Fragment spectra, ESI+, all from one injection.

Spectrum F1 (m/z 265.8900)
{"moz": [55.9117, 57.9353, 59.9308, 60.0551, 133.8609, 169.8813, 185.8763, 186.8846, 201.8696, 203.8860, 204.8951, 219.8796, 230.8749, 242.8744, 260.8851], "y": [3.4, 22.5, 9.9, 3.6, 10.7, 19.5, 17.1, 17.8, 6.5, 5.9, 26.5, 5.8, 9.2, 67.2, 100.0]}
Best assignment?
Reads as inorganic or metal-containing ion. Estimated probability 0.80. It comes off at 14.0 min.

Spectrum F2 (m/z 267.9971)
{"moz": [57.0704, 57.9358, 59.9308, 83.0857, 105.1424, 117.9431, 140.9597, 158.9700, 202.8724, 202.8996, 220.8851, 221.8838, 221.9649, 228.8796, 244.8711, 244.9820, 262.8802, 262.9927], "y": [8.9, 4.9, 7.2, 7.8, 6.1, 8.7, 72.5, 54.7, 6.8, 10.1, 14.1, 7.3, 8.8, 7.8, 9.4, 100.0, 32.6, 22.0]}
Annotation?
Reads as inorganic or metal-containing ion. Estimated probability 0.80. It comes off at 14.0 min.

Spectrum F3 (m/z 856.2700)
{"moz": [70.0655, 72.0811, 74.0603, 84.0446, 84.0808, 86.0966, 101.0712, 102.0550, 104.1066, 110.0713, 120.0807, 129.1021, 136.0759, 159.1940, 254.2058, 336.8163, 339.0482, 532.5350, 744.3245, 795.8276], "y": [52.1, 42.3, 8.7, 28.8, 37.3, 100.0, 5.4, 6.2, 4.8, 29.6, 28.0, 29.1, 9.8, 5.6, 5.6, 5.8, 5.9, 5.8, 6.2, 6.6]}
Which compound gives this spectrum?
No confident match or formula. It comes off at 14.0 min.

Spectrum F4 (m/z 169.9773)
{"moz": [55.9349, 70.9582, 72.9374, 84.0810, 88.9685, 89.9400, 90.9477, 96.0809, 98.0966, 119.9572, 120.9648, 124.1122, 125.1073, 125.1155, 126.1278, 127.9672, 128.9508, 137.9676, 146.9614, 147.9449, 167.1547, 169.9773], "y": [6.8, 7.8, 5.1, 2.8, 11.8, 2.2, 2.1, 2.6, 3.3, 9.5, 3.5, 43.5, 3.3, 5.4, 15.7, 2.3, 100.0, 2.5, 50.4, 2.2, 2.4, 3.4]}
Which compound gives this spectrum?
Reads as inorganic or metal-containing ion. A better scan would help confirm this. Estimated probability 0.78. It comes off at 14.1 min.

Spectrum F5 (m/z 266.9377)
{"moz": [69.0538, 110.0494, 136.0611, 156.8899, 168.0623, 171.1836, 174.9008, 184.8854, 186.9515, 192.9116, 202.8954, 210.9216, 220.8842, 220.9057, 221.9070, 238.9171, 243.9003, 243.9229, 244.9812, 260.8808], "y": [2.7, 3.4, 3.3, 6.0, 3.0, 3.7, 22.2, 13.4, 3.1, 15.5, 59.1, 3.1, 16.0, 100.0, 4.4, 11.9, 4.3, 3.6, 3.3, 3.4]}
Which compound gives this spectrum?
Reads as inorganic or metal-containing ion. Estimated probability 0.80. It comes off at 14.1 min.

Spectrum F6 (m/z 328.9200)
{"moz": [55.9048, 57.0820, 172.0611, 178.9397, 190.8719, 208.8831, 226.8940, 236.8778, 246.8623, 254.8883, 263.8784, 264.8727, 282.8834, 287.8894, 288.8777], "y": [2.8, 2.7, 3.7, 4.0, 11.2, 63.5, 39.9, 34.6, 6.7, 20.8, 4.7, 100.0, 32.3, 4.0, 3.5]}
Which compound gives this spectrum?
Reads as inorganic or metal-containing ion. Estimated probability 0.80. It comes off at 14.2 min.

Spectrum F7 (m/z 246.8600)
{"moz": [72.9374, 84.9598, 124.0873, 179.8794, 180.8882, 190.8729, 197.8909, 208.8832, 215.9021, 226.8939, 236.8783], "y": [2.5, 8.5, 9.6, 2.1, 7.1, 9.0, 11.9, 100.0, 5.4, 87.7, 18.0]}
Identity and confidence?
Reads as inorganic or metal-containing ion. Estimated probability 0.80. It comes off at 14.2 min.

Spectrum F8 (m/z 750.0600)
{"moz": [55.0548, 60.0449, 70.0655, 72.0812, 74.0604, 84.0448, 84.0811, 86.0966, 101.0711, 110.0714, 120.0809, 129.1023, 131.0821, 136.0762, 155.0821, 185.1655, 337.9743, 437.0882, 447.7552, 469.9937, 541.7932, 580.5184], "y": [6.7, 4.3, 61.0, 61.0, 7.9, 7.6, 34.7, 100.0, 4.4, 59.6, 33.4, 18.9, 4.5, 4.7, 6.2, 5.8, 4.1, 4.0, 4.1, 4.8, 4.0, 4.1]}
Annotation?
Unknown. It comes off at 14.2 min.

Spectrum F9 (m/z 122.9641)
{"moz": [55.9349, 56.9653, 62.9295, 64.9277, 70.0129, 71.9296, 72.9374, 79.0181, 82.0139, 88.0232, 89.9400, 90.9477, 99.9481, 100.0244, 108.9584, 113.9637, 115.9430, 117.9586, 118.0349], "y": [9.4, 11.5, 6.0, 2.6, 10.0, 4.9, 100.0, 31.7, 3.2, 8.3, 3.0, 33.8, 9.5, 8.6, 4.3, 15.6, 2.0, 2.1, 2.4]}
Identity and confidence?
Reads as inorganic or metal-containing ion. Estimated probability 0.80. It comes off at 14.2 min.

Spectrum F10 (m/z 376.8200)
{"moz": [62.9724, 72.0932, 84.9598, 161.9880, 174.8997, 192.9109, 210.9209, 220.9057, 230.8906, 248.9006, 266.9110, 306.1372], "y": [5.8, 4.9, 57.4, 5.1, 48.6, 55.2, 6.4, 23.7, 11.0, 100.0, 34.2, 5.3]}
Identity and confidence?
Reads as inorganic or metal-containing ion. Estimated probability 0.80. It comes off at 14.2 min.

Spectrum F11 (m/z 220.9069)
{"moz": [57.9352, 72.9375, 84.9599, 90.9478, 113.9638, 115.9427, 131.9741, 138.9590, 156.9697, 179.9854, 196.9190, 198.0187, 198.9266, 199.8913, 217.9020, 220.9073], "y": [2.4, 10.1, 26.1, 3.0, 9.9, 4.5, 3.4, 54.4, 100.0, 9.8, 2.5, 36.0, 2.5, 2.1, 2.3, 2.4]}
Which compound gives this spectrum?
Reads as inorganic or metal-containing ion. Estimated probability 0.80. It comes off at 14.3 min.

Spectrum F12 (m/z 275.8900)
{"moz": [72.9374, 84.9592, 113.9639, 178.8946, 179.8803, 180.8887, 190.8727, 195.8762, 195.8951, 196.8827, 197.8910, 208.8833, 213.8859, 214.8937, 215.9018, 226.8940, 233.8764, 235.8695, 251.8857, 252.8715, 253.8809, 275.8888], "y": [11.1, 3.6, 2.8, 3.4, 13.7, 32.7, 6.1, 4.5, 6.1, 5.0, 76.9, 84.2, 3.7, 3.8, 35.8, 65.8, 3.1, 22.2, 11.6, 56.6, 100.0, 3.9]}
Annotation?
Reads as inorganic or metal-containing ion. Estimated probability 0.80. It comes off at 14.4 min.

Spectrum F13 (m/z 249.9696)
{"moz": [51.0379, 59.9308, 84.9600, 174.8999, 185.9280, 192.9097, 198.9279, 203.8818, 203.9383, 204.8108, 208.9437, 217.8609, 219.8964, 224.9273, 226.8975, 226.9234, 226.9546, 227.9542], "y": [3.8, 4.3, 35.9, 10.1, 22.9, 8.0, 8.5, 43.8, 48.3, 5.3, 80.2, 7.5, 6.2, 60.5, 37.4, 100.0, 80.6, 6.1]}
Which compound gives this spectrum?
Reads as inorganic or metal-containing ion. Estimated probability 0.80. It comes off at 14.4 min.

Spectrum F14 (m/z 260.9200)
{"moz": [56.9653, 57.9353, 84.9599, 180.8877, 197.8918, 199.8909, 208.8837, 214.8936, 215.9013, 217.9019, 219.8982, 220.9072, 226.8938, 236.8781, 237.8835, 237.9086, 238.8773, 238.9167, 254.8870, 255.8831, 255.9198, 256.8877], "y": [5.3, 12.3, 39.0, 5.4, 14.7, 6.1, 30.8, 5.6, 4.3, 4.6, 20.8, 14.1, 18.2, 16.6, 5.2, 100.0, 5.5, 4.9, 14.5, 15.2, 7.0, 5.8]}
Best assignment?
Reads as inorganic or metal-containing ion. Estimated probability 0.80. It comes off at 14.4 min.

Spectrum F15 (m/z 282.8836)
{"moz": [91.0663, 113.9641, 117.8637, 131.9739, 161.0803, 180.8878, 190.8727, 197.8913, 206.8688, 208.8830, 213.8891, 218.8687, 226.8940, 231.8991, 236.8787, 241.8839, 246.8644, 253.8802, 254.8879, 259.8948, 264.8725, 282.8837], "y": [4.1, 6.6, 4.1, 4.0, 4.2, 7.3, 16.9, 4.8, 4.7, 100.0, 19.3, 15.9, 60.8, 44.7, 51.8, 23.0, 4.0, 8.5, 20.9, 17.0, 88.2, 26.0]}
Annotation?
Reads as inorganic or metal-containing ion. Estimated probability 0.80. It comes off at 14.5 min.

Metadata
MS platform: Q Exactive
Study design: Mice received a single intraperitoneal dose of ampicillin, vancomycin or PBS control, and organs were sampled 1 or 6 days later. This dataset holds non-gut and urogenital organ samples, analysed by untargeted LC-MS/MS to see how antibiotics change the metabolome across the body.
Sample metadata: run type: blank
Study: ABX 3D Mouse Plates 22-28
MassIVE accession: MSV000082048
